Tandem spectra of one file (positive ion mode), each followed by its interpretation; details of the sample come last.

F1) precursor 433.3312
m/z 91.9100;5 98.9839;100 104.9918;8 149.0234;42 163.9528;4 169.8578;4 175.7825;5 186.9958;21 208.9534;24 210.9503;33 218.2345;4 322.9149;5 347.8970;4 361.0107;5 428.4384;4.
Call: Ion formula probably C27H45O4+. A better scan would help confirm this. Some main peaks are unassigned, so the spectrum may be mixed. tR 5115 s.

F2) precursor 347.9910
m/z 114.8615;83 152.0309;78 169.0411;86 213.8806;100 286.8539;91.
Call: Reads as inorganic or metal-containing ion. (p = 0.65). tR 5065 s.

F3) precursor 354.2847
m/z 103.0751;100(C5H11O2+) 119.0702;4(C5H11O3+) 163.1327;6(C8H19O3+ (loss of C9H21NO3)) 285.0084;5.
Call: Ion formula probably C17H40NO6+. Likely class: Organooxygen compounds. (p = 0.68). tR 5100 s.
Chance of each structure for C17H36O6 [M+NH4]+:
CCCCOCCOCCOCOCCOCCOCCCC: 0.47
not listed: 0.53

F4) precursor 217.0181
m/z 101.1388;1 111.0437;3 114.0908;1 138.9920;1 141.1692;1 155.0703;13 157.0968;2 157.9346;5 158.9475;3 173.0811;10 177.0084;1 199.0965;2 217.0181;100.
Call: Fragments with one fitting formula: 111.0437 C6H7O2+. No formula scored well. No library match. tR 5061 s.

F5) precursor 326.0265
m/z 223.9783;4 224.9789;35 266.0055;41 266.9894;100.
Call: Precursor loses C2H4O2 to 266.0055. Tentative formulas, best first: C14H7F3NO5+ (90% of fragment height); C12H12N3O4S2+ (96% of fragment height). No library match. tR 5096 s.

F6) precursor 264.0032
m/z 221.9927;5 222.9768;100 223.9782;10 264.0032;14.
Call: Reads as inorganic or metal-containing ion. (p = 0.80). tR 5109 s.

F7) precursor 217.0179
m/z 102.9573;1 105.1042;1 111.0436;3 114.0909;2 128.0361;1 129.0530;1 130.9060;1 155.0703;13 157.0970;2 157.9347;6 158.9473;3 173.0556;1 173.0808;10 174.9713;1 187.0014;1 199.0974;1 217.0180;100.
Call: Fragments with one fitting formula: 111.0436 C6H7O2+. No formula scored well. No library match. tR 5122 s.

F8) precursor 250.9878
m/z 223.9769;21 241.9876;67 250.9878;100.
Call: Reads as inorganic or metal-containing ion. (p = 0.80). tR 5071 s.

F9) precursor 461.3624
m/z 95.0870;7 149.0233;100(C8H5O3+) 157.8945;6 187.0603;6 188.1898;7 222.9740;8 261.2130;6 354.0480;5 371.0519;6 445.9977;7.
Call: Ion formula probably C29H49O4+. (p = 0.59). tR 5087 s.
Chance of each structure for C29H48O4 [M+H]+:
1-O-decyl 2-O-undecyl benzene-1,2-dicarboxylate, CCCCCCCCCCCOC(=O)c1ccccc1C(=O)OCCCCCCCCCC: 0.17
1-O-decyl 2-O-(9-methyldecyl) benzene-1,2-dicarboxylate, CCCCCCCCCCOC(=O)c1ccccc1C(=O)OCCCCCCCCC(C)C: 0.05
1-O-hexadecyl 2-O-(3-methylbutyl) benzene-1,2-dicarboxylate, CCCCCCCCCCCCCCCCOC(=O)c1ccccc1C(=O)OCCC(C)C: 0.04
CCCCCCCCCCCCCCOC(=O)c1ccccc1C(=O)OC(C)CCC(C)C: 0.03
2-O-(8-methylnonyl) 1-O-undecyl benzene-1,2-dicarboxylate, CCCCCCCCCCCOC(=O)c1ccccc1C(=O)OCCCCCCCC(C)C: 0.03
not listed: 0.68

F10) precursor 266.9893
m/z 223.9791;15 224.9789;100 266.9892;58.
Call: Reads as inorganic or metal-containing ion. (p = 0.80). tR 5067 s.

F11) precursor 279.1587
m/z 149.0233;100(C8H5O3+ (loss of C8H18O)) 261.1683;12 261.2209;18.
Call: Likely formula C16H22O4 ([M+H]+, ion C16H23O4+). Likely class: Benzene and substituted derivatives. (p = 0.77). tR 5105 s.
Chance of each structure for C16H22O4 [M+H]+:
Dibutyl phthalate, CCCCOC(=O)c1ccccc1C(=O)OCCCC: 0.27
Diisobutyl phthalate, CC(C)COC(=O)c1ccccc1C(=O)OCC(C)C: 0.08
Octyl hydrogen phthalate, CCCCCCCCOC(=O)c1ccccc1C(=O)O: 0.07
MEHP, CCCCC(CC)COC(=O)c1ccccc1C(=O)O: 0.06
not listed: 0.52

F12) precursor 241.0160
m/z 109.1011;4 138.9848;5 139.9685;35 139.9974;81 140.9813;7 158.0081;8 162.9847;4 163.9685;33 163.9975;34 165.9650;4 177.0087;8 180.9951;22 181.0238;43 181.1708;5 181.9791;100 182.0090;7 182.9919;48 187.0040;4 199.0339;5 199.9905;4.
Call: Probably not a sample metabolite as such: calcium adduct ion, CaC4H13N2O5S+. (p = 0.69). tR 5099 s.

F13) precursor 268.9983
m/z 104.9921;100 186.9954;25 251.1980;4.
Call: Probably not a sample metabolite as such: salt cluster ion, C6H9O6Na4+. (p = 0.97). tR 5126 s.

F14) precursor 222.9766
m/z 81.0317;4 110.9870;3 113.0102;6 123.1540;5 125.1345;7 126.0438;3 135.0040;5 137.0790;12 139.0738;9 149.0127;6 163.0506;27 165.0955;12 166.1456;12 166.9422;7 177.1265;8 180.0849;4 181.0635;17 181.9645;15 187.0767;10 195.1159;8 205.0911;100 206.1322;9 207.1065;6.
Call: Reads as inorganic or metal-containing ion. A better scan would help confirm this. (p = 0.78). tR 5126 s.

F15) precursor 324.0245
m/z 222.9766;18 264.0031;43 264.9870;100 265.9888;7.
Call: Precursor loses C2H4O2 to 264.0031. Tentative formulas, best first: C8H16KNO8P+ (81% of fragment height). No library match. tR 5070 s.

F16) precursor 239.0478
m/z 116.9679;23 117.9712;10 138.0004;66(C6H4NOS+ (loss of C4H7NO2)) 138.9842;3 156.0110;6(C6H6NO2S+ (loss of C4H5NO)) 162.0004;31 179.0269;100(C8H7N2OS+ (loss of C2H4O2)) 180.0108;5(C8H6NO2S+ (loss of C2H5NO)) 180.9950;47(C8H5O3S+ (loss of C2H6N2)) 182.1543;11 195.0366;6 196.0394;28 197.0408;70 222.1846;5.
Call: Likely formula C10H10N2O3S ([M+H]+, ion C10H11N2O3S+). A better scan would help confirm this. (p = 0.72). tR 5089 s.

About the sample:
Source: Homo sapiens
Mass spectrometer: LTQ Orbitrap Velos
Preparation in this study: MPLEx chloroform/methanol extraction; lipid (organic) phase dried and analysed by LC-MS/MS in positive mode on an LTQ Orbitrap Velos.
Method: lipidomics, positive mode
Material: Calu-3 2B4 cells
Treatment: MERS-CoV delta35 mutant infection
Time: 0 hours
Data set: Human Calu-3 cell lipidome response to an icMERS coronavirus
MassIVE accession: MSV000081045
